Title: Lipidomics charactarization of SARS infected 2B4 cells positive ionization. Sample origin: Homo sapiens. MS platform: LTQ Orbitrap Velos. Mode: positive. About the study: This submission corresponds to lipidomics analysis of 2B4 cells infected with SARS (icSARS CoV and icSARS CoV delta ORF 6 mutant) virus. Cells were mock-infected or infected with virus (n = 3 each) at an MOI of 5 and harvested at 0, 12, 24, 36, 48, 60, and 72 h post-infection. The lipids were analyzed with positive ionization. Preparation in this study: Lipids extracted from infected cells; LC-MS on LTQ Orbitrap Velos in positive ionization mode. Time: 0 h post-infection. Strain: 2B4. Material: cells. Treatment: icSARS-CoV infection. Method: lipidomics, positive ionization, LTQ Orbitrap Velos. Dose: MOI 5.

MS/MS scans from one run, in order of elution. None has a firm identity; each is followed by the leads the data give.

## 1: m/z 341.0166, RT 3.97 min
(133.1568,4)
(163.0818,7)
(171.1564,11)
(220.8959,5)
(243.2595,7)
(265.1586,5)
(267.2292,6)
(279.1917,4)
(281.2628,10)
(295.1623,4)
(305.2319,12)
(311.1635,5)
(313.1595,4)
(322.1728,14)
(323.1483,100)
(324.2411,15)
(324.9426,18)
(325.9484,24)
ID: Likely inorganic or metal-containing ion. A better scan would help confirm this. Confidence 0.78.

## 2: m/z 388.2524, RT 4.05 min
(102.1274,19)
(120.0471,11)
(131.0690,4) [C6H11O3+]
(133.0853,100) [C6H13O3+ (piece *CCOCCOCCO)]
(161.0536,5)
(177.1115,11) [C8H17O4+ (piece *CCOCCOCCOCCO)]
(328.0569,4)
(346.9501,9)
ID: Likely Octaethylene glycol, OCCOCCOCCOCCOCCOCCOCCOCCO (C16H34O9, [M+NH4]+). Confidence 0.71.
Ranked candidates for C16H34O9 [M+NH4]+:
  Octaethylene glycol, OCCOCCOCCOCCOCCOCCOCCOCCO 71%
  something else 29%

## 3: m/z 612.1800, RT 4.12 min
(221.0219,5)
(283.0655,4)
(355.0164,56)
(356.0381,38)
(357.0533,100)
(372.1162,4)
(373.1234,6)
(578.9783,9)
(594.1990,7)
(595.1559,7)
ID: Likely siloxane background ion. A better scan would help confirm this. Confidence 0.93.

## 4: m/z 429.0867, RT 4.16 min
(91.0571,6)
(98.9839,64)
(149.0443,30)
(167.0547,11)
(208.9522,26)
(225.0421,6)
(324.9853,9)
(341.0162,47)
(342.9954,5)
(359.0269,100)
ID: Likely siloxane background ion. Confidence 0.95.

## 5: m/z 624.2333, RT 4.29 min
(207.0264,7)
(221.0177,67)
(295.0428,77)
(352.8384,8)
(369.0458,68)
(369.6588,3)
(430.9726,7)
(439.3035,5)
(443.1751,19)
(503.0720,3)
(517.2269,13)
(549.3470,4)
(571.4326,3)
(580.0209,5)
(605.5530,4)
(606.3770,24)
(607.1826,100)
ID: Likely siloxane background ion. A better scan would help confirm this. Confidence 0.93.

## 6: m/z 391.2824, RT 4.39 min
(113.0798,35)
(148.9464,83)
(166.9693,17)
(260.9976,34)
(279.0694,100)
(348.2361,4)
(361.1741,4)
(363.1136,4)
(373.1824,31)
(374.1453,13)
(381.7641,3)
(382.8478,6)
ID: Tentative composition C24H39O4+. A better scan would help confirm this. Much of the strong signal is not assigned to this ion.

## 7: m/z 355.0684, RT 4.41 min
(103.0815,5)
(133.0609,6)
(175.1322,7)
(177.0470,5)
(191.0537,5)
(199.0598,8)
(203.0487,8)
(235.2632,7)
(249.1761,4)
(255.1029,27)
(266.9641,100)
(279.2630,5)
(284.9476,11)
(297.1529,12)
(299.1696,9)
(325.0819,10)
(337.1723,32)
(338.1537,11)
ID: Likely siloxane background ion. A better scan would help confirm this. Confidence 0.93.

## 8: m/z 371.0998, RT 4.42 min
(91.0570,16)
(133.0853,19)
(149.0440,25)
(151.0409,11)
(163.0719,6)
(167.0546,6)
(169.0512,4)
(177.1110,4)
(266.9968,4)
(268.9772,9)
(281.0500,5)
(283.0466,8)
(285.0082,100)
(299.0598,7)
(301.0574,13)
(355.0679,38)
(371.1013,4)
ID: Likely siloxane background ion. A better scan would help confirm this. Confidence 0.93.

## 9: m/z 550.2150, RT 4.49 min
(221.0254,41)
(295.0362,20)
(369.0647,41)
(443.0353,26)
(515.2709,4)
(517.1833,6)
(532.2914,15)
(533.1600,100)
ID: Likely siloxane background ion. A better scan would help confirm this. Confidence 0.93.

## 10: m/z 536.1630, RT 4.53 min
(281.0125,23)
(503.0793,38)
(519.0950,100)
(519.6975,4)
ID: Likely siloxane background ion. A better scan would help confirm this. Confidence 0.93.

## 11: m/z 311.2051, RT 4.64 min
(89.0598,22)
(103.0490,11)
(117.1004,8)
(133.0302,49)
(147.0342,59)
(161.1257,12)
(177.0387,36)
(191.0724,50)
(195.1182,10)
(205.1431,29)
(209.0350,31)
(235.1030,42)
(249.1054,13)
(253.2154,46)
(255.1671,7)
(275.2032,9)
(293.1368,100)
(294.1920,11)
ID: Tentative composition C14H31O7+. A better scan would help confirm this. Much of the strong signal is not assigned to this ion.

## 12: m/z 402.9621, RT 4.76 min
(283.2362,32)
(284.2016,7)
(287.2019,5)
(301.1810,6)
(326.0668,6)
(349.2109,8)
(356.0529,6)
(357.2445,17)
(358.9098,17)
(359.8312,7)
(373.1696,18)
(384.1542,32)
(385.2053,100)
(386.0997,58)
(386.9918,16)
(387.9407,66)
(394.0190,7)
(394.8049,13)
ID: Likely inorganic or metal-containing ion. A better scan would help confirm this. Confidence 0.66.

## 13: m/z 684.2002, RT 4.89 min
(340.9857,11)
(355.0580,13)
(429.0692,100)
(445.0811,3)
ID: Likely siloxane background ion. A better scan would help confirm this. Confidence 0.93.

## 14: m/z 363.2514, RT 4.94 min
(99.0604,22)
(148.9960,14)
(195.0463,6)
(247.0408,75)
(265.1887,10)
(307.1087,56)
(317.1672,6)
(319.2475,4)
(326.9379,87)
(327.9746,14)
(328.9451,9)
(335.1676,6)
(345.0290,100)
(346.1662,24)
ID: Tentative composition C22H35O4+. A better scan would help confirm this. Much of the strong signal is not assigned to this ion.

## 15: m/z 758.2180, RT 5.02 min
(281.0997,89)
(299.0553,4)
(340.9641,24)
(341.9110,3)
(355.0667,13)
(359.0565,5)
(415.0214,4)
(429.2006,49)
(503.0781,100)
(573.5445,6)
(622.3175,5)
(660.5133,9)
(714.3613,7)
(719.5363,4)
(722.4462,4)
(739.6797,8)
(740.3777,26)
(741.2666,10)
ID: Likely siloxane background ion. A better scan would help confirm this. Confidence 0.93.

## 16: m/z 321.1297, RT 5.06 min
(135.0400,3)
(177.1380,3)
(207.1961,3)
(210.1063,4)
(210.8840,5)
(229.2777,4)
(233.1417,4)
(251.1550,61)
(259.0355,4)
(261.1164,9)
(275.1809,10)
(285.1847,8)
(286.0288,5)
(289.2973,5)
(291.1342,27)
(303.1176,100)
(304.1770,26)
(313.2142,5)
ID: Tentative composition C15H22NaO6+. A better scan would help confirm this. Much of the strong signal is not assigned to this ion.

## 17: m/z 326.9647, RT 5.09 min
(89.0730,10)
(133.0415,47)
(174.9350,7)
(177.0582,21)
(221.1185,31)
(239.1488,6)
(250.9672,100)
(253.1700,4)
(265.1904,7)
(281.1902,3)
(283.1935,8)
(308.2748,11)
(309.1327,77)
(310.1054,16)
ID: Likely inorganic or metal-containing ion. A better scan would help confirm this. Confidence 0.78.

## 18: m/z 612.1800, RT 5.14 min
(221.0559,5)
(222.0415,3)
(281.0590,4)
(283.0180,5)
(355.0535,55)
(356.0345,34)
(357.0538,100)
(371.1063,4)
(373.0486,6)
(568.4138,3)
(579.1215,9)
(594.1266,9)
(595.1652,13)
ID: Likely siloxane background ion. A better scan would help confirm this. Confidence 0.90.

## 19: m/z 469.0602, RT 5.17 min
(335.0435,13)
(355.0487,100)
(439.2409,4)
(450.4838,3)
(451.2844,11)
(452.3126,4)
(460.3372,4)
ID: Formula candidates: C19H17O14+ (36% of fragment height).

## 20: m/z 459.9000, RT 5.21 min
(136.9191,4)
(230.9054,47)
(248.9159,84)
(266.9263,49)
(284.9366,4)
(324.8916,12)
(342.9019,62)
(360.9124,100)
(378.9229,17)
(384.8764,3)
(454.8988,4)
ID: Likely inorganic or metal-containing ion. Confidence 0.80.

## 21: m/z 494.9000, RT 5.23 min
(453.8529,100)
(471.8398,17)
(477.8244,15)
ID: Likely inorganic or metal-containing ion. Confidence 0.80.

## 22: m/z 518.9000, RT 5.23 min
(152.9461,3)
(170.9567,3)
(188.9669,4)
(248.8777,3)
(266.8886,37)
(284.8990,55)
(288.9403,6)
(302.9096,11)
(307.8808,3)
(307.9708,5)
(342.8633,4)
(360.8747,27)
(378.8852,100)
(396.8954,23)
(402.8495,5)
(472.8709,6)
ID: Likely inorganic or metal-containing ion. Confidence 0.80.

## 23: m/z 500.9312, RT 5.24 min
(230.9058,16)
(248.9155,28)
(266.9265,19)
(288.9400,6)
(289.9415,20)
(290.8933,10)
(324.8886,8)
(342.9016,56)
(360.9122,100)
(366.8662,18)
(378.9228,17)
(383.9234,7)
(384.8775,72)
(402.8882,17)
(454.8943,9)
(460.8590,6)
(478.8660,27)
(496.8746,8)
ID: Likely inorganic or metal-containing ion. Confidence 0.80.

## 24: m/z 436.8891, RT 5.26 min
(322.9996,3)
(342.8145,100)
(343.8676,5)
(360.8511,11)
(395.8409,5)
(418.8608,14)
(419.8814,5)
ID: Likely inorganic or metal-containing ion. A better scan would help confirm this. Confidence 0.78.

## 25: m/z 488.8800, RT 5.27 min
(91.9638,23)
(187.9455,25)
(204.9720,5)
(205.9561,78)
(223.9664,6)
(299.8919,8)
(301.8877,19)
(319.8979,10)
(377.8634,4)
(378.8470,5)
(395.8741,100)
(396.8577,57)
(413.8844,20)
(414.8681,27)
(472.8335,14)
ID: Likely inorganic or metal-containing ion. Confidence 0.80.
